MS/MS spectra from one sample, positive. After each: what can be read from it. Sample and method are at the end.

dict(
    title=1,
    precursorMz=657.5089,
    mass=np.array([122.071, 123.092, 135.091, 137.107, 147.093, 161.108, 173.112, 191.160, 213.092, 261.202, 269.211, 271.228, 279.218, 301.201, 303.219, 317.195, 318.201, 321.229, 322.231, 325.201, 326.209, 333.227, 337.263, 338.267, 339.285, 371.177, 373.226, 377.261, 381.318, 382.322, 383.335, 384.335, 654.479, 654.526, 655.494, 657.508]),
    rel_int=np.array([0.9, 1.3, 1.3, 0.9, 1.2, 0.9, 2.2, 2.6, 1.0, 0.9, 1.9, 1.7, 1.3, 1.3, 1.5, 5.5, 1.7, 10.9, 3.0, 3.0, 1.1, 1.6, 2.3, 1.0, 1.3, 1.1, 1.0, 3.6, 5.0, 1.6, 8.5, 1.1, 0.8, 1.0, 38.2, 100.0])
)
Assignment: Best ion formula, uncertain: C39H70NaO6+. The call may need more than this one scan. Elutes at 7.7 min.

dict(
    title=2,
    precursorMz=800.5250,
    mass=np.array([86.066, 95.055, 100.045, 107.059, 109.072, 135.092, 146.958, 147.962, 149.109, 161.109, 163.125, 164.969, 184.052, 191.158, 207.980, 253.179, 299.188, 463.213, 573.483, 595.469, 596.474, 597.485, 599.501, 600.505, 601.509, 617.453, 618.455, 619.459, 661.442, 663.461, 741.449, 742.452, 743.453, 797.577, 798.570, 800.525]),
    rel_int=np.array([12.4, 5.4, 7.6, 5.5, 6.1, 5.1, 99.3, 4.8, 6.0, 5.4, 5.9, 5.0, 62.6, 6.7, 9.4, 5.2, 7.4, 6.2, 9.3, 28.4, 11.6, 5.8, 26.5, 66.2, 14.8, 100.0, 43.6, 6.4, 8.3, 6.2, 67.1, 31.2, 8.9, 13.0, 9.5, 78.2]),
    ion=["", "", "", "", "", "", "", "", "", "", "", "", "", "", "", "C15H25O3+", "", "", "C35H66NaO4+", "", "", "", "", "", "", "", "", "", "", "", "C41H67NaO8P+", "", "", "", "", "precursor"]
)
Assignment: Best ion formula, uncertain: C44H76NNaO8P+. This scan alone may not settle the call. Elutes at 7.7 min.

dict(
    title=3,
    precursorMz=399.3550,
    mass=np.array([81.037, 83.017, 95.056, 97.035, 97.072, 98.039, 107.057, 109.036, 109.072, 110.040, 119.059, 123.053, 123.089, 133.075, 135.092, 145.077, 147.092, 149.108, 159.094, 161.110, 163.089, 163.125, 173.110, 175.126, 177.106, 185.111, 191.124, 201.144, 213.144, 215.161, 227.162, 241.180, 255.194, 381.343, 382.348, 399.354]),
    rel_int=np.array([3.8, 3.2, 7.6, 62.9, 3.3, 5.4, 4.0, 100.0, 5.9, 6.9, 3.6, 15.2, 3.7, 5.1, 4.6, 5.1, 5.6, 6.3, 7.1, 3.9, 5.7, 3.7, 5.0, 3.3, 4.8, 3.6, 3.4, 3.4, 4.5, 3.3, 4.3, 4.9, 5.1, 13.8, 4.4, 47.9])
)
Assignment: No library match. Formula: undetermined. Mass differences fit H2O to 381.343. Fragments with one fitting formula: 147.092 C9H11N2+. Elutes at 7.8 min.

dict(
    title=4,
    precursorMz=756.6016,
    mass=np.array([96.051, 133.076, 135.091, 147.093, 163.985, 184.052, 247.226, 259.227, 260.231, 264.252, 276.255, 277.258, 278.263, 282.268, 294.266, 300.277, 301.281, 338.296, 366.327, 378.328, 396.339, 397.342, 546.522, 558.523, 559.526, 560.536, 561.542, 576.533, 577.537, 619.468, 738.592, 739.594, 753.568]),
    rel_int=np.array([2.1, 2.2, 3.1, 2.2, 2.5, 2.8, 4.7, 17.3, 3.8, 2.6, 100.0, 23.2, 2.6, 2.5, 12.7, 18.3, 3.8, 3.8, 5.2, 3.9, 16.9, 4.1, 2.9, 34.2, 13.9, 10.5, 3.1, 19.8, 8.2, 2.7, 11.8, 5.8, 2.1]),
    ion=["", "", "", "", "", "", "C14H31O3+", "C15H31O3+", "", "", "C15H34NO3+", "", "", "", "", "", "", "", "", "", "C28H44O+•", "", "", "C37H68NO2+", "", "", "", "C37H70NO3+", "", "", "C43H80NO8+", "", ""]
)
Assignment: Probably HexCer 37:2;O3, C43H81NO9, as [M+H]+. This scan alone may not settle the call. Elutes at 7.5 min.

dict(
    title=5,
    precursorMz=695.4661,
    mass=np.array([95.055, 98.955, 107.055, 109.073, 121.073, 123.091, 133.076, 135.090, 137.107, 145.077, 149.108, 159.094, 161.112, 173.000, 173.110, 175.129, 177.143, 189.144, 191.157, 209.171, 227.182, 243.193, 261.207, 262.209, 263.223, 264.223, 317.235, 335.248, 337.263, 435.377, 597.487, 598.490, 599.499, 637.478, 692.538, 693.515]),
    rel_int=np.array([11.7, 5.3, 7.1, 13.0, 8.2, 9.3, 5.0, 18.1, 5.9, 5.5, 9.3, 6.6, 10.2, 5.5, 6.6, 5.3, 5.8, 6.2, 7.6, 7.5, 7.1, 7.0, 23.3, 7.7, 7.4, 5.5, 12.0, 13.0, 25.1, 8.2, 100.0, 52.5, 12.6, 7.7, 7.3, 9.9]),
    ion=["", "", "", "", "", "", "", "", "", "", "", "", "", "", "", "", "", "", "", "", "", "", "C14H29O4+", "", "", "", "", "", "", "", "C37H66NaO4+", "", "C37H68NaO4+", "", "", ""]
)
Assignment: Probably PA 34:2, C37H69O8P, as [M+Na]+. This scan alone may not settle the call. Elutes at 7.9 min.

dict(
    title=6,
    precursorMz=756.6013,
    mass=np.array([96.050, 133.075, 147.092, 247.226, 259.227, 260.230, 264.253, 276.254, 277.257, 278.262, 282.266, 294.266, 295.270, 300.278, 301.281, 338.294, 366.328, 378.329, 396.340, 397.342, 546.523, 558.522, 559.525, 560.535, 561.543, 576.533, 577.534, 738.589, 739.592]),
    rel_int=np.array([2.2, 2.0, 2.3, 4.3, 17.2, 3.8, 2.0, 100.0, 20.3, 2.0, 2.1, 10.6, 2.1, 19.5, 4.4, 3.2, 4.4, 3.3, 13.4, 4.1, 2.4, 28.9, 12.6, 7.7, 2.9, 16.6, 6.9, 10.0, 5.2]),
    ion=["", "", "", "C14H31O3+", "C15H31O3+", "", "", "C15H34NO3+", "", "", "", "", "", "", "", "", "", "", "C28H44O+•", "", "", "C37H68NO2+", "", "", "", "C37H70NO3+", "", "C43H80NO8+", ""]
)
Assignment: Probably HexCer 37:2;O3, C43H81NO9, as [M+H]+. This scan alone may not settle the call. Elutes at 7.6 min.

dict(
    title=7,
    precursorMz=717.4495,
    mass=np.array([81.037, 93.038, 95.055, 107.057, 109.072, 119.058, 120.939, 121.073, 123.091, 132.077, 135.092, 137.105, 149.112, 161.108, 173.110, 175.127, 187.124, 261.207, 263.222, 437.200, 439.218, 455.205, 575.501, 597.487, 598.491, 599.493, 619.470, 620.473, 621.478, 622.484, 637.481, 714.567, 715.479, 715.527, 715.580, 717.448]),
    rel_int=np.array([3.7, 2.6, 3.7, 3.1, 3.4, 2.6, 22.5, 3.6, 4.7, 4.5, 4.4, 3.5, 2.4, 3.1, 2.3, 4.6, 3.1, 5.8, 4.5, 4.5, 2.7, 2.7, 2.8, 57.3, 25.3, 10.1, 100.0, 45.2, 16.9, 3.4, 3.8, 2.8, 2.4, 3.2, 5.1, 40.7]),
    ion=["", "", "", "", "", "", "", "", "", "", "", "", "", "", "", "", "", "C14H29O4+", "C14H31O4+", "", "", "", "", "C37H66NaO4+", "", "", "C39H64NaO4+", "", "", "", "", "", "", "", "", "precursor"]
)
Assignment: Probably PA 36:5, C39H67O8P, as [M+Na]+. Elutes at 7.9 min.

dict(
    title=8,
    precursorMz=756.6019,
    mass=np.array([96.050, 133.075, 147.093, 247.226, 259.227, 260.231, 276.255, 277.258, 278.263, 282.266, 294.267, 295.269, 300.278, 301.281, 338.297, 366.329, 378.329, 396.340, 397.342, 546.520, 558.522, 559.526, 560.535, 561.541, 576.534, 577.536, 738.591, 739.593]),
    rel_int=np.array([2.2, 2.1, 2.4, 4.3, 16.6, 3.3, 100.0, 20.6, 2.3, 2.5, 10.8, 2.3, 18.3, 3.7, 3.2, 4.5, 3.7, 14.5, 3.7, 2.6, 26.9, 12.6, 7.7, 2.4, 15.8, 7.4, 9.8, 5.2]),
    ion=["", "", "", "C14H31O3+", "C15H31O3+", "", "C15H34NO3+", "", "", "", "", "", "", "", "", "", "", "C28H44O+•", "", "", "C37H68NO2+", "", "", "", "C37H70NO3+", "", "C43H80NO8+", ""]
)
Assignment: Probably HexCer 37:2;O3, C43H81NO9, as [M+H]+. This scan alone may not settle the call. Elutes at 7.6 min.

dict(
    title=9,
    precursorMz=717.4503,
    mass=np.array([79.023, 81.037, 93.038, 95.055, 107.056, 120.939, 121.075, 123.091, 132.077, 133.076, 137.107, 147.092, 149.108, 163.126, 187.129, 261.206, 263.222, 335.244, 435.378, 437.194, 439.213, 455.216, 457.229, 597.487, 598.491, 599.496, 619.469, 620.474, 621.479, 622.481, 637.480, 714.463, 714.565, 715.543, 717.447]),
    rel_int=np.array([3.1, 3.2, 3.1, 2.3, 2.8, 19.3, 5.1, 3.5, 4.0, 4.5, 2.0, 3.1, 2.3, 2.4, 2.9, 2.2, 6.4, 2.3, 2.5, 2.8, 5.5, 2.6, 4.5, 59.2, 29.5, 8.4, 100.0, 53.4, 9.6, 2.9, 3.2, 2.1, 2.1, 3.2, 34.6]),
    ion=["", "", "", "", "", "", "", "", "", "", "", "", "", "", "", "", "C14H31O4+", "", "", "", "", "", "", "C37H66NaO4+", "", "", "C39H64NaO4+", "", "", "", "", "", "", "", "precursor"]
)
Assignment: Probably PA 36:5, C39H67O8P, as [M+Na]+. Elutes at 7.9 min.

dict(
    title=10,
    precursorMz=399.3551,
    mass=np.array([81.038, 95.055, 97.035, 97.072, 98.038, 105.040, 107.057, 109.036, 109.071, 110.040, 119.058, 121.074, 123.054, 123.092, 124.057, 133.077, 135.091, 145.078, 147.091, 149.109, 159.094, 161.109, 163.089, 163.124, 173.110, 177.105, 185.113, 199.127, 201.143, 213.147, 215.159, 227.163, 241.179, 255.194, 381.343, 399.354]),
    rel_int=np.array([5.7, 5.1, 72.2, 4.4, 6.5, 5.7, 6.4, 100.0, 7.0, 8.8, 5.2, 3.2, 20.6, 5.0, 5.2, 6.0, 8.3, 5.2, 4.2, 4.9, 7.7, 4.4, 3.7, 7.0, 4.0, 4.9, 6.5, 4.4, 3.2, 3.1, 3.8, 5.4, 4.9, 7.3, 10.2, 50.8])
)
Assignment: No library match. Formula: undetermined. Mass differences fit H2O to 381.343. Fragments with one fitting formula: 135.091 C8H11N2+, 123.092 C7H11N2+. Elutes at 7.9 min.

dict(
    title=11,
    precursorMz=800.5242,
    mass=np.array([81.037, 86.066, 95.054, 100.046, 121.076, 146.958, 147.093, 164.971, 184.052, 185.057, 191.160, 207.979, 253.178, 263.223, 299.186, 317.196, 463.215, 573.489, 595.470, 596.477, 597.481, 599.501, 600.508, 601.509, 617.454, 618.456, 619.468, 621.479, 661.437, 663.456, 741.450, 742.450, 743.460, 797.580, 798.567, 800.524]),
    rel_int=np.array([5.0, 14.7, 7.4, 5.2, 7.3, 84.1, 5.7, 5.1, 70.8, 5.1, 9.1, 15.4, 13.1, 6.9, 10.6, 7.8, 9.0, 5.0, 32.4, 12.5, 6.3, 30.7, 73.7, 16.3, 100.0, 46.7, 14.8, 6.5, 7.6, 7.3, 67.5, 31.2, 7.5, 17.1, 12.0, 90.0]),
    ion=["", "", "", "", "", "", "", "C5H3NaO3P+", "", "", "", "", "C13H26NaO3+", "C14H31O4+", "C16H27O5+", "", "", "C37H65O4+", "", "C33H68NNaO4P+", "", "", "", "", "", "", "", "", "C42H62O4P+", "C42H64O4P+", "C41H67NaO8P+", "", "C41H69NaO8P+", "", "", "precursor"]
)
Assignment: Best ion formula, uncertain: C44H76NNaO8P+. This scan alone may not settle the call. Elutes at 7.7 min.

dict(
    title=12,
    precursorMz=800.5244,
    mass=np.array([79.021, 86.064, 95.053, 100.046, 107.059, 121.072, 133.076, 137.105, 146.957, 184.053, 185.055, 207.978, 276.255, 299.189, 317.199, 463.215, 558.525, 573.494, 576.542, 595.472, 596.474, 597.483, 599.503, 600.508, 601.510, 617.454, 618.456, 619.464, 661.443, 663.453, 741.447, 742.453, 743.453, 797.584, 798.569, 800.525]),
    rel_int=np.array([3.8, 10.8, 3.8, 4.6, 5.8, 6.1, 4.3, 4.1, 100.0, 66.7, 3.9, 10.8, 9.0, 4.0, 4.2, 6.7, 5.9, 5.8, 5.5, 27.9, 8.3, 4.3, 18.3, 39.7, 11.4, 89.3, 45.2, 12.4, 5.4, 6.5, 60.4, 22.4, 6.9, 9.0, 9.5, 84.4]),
    ion=["", "", "", "", "", "", "", "", "", "", "", "C6H4NNaO4P+", "C15H34NO3+", "", "", "", "", "", "", "", "", "", "", "", "", "", "", "", "", "", "C41H67NaO8P+", "", "", "", "", "precursor"]
)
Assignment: Best ion formula, uncertain: C44H76NNaO8P+. This scan alone may not settle the call. Elutes at 7.7 min.

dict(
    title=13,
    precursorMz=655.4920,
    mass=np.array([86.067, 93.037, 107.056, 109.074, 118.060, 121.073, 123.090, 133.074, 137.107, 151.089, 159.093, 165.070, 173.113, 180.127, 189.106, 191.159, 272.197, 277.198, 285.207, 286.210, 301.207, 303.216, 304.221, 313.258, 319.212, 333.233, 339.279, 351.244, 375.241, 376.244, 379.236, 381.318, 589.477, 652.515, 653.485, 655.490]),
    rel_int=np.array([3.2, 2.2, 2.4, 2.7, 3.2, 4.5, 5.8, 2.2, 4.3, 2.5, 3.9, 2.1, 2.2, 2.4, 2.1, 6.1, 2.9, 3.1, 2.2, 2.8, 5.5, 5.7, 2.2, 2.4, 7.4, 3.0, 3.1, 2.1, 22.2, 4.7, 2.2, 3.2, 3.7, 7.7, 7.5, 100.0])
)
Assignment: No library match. Formula: undetermined. Fragments with one fitting formula: 137.107 C8H13N2+. Elutes at 7.6 min.

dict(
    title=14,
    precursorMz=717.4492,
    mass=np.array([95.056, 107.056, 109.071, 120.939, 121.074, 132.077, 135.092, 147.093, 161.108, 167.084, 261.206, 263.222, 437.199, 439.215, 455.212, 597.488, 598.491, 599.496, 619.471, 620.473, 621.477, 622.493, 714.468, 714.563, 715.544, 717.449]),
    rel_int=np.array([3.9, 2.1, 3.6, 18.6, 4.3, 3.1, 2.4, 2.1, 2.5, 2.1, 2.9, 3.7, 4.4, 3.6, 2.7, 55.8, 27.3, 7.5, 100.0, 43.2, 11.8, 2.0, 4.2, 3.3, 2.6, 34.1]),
    ion=["", "", "", "", "", "", "", "", "", "", "", "", "", "", "", "C37H66NaO4+", "", "", "C39H64NaO4+", "", "", "", "", "", "", "precursor"]
)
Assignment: Probably PA 36:5, C39H67O8P, as [M+Na]+. Elutes at 7.8 min.

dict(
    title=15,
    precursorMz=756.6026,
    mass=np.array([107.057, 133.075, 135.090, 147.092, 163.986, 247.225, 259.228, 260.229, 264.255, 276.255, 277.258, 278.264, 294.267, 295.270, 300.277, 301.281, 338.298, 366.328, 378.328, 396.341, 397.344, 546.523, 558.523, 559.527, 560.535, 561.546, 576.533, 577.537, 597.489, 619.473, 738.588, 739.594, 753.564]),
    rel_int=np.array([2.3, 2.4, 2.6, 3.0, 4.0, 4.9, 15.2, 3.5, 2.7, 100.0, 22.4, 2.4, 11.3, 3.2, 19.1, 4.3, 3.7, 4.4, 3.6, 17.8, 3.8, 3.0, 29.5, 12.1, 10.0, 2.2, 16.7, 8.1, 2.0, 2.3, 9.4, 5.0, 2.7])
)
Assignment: Best ion formula, uncertain: C43H82NO9+. This scan alone may not settle the call. Elutes at 7.6 min.

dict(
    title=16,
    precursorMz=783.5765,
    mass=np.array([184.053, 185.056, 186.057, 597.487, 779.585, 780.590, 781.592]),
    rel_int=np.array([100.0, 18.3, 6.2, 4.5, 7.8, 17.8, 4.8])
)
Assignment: Best ion formula, uncertain: C44H81NO8P+. The selected precursor is its M+1 isotope peak. Elutes at 7.6 min.

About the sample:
Organism: Asterophora lycoperdoides
Instrument: impact HD
Extract: methanol
Setting: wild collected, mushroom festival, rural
Material: mushroom fruiting body tissue
Title: Mount Pisgah Mushrooms 2019 Samples
Tags: Mushrooms, Mount Pisgah
